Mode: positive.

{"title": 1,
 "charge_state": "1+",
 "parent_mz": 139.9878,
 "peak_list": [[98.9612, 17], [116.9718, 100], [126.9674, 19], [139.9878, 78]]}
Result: Likely inorganic or metal-containing ion. Confidence 0.80. tR 5.9 min. CE 30.

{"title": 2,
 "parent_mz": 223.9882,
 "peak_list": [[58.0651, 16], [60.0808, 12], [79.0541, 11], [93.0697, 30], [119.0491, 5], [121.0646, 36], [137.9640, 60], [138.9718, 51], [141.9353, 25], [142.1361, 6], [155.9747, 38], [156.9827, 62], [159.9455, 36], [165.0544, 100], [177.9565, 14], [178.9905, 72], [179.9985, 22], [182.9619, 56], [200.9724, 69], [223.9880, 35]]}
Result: Reads as iron adduct ion (FeC7H8N2O3+). Confidence 0.87. tR 5.9 min. CE 30.

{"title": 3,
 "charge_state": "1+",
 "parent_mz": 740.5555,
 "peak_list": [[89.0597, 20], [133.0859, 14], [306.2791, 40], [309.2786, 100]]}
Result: Fragments with one fitting formula: 133.0859 C6H13O3+, 89.0597 C4H9O2+. tR 5.8 min. CE 30.

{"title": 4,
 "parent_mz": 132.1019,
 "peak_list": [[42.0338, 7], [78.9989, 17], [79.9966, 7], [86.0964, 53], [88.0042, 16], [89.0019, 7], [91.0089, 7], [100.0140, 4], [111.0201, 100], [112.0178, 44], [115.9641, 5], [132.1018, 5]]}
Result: Losses from the precursor: CH2O2 to 86.0964. The ion is C6H14NO2+. Some main peaks are unassigned, so the spectrum may be mixed. The spectrum may be mixed. tR 5.9 min. CE 30.

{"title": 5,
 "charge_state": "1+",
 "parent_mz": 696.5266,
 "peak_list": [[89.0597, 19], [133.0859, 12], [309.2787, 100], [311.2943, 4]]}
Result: Tentatively CCCCCCCCC=CCCCCCCCC(=O)OCCOCCOCCOCCOCCOCCOCCOCCOCCO or a related isomer (C36H70O11, [M+NH4]+). Likely class: Fatty Acyls. Confidence 0.65. tR 5.9 min. CE 30.
Possible structures for C36H70O11 [M+NH4]+ (probability): CCCCCCCCC=CCCCCCCCC(=O)OCCOCCOCCOCCOCCOCCOCCOCCOCCO, p=65%; something else, p=35%

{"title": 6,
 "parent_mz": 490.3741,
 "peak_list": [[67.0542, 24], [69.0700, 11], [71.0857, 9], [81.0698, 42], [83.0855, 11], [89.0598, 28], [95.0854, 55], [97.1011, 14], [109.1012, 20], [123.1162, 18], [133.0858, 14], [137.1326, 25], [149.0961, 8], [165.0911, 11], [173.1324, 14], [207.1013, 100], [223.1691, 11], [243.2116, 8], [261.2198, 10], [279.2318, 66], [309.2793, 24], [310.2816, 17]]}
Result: Fragments with one fitting formula: 95.0854 C7H11+, 89.0598 C4H9O2+, 81.0698 C6H9+. Tentative formulas, best first: C26H52NO7+ 0.61. tR 5.8 min. CE 30.

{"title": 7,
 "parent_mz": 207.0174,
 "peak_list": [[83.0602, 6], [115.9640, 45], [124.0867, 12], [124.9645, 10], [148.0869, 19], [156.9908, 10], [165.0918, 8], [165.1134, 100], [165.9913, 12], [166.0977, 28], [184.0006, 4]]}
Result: Fragments with one fitting formula: 83.0602 C4H7N2+. tR 5.8 min. CE 30.

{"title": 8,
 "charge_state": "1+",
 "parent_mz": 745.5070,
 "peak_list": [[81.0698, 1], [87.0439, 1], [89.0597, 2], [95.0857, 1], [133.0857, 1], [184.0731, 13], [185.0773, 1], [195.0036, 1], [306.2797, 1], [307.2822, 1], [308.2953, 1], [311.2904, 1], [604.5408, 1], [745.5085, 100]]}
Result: Fragments with one fitting formula: 133.0857 C6H13O3+, 89.0597 C4H9O2+, 81.0698 C6H9+. tR 5.9 min. CE 30.

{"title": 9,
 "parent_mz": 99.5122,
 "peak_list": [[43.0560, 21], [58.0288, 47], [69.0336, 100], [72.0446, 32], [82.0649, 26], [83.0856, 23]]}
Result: No annotation. The spectrum may be mixed. tR 5.9 min. CE 30.

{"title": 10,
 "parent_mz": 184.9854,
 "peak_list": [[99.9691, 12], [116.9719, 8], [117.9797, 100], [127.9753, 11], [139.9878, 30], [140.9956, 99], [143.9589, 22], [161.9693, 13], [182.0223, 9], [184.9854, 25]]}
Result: Likely inorganic or metal-containing ion. Confidence 0.80. tR 5.8 min. CE 30.

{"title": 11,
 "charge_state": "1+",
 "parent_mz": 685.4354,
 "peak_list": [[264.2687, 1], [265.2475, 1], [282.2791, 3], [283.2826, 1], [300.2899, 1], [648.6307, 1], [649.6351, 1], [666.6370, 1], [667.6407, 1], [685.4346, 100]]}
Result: The ion is C42H63NaO4P+. Another ion of the same compound would help confirm this. tR 5.9 min. CE 30.

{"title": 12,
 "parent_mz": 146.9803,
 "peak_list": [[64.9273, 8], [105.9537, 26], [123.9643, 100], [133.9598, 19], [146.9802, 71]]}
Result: Likely inorganic or metal-containing ion. Confidence 0.80. tR 5.8 min. CE 30.

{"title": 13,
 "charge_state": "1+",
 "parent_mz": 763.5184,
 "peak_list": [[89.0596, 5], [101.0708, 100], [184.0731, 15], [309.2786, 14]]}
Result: Fragments with one fitting formula: 101.0708 C4H9N2O+, 89.0596 C4H9O2+. tR 5.9 min. CE 30.

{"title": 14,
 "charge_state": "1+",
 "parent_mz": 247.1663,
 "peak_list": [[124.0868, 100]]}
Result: Best ion formula, uncertain: C12H19N6+. Confidence 0.74. tR 5.8 min. CE 30.

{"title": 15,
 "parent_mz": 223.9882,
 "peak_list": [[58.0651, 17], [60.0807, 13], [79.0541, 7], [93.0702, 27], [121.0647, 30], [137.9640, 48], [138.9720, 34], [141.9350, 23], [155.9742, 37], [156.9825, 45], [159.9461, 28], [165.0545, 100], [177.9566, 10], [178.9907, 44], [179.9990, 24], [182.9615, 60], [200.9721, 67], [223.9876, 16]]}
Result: Reads as iron adduct ion (FeC7H8N2O3+). Confidence 0.87. tR 5.8 min. CE 30.

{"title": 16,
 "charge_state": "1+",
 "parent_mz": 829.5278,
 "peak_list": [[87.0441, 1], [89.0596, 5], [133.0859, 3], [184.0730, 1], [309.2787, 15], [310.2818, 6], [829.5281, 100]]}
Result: Fragments with one fitting formula: 133.0859 C6H13O3+, 89.0596 C4H9O2+, 87.0441 C4H7O2+. tR 5.8 min. CE 30.

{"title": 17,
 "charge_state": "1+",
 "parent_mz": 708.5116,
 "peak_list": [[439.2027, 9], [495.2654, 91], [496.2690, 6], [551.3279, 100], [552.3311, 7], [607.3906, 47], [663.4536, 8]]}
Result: Tentative formulas, best first: C44H71NO4P+ 0.38. tR 5.9 min. CE 30.

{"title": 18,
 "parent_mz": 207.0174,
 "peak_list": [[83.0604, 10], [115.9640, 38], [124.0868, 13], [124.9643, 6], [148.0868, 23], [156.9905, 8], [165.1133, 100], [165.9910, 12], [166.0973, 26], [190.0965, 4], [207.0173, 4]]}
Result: Fragments with one fitting formula: 83.0604 C4H7N2+. tR 5.9 min. CE 30.

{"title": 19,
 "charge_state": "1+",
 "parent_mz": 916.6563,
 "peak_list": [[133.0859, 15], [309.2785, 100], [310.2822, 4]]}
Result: Tentatively CCCCCCCCC=CCCCCCCCC(=O)OCCOCCOCCOCCOCCOCCOCCOCCOCCOCCOCCOCCOCCOCCO or a related isomer (C46H90O16, [M+NH4]+). Confidence 0.66. tR 5.8 min. CE 30.

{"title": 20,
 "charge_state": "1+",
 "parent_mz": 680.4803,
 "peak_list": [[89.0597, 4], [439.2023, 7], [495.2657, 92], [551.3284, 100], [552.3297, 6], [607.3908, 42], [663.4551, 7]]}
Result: Tentatively Tris(2,4-di-tert-butylphenyl)phosphate, CC(C)(C)c1ccc(OP(=O)(Oc2ccc(C(C)(C)C)cc2C(C)(C)C)Oc2ccc(C(C)(C)C)cc2C(C)(C)C)c(C(C)(C)C)c1 (C42H63O4P, [M+NH4]+). Likely class: Organic phosphoric acids and derivatives. Confidence 0.63. tR 5.9 min. CE 30.
Possible structures for C42H63O4P [M+NH4]+ (probability): Tris(2,4-di-tert-butylphenyl)phosphate, CC(C)(C)c1ccc(OP(=O)(Oc2ccc(C(C)(C)C)cc2C(C)(C)C)Oc2ccc(C(C)(C)C)cc2C(C)(C)C)c(C(C)(C)C)c1, p=63%; something else, p=37%

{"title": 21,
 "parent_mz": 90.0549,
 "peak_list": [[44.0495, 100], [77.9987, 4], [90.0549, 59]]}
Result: Losses from the precursor: CH2O2 to 44.0495. Ion C3H8NO2+, likely [M+H]+ of C3H7NO2; structure open. Confidence 0.77. The spectrum may be mixed. tR 5.9 min. CE 30.
Possible structures for C3H7NO2 [M+H]+ (probability): Alanine, CC(N)C(=O)O, p=27%; Sarcosine, CNCC(=O)O, p=3%; something else, p=70%

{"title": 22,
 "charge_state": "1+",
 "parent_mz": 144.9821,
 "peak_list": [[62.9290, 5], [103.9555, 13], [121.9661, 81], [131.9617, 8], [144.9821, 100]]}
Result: Likely inorganic or metal-containing ion. Confidence 0.80. tR 5.9 min. CE 30.

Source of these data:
Organism or sample type: Lacticaseibacillus casei
MS platform: Thermo Orbitrap Exploris 120
Sample: dose: 1.5 mM; material: bacterial cells; medium: MRS; time: 2 hours; treatment: hydrogen peroxide oxidative stress; genotype: evolved strain; method: positive ion mode, reversed phase
Data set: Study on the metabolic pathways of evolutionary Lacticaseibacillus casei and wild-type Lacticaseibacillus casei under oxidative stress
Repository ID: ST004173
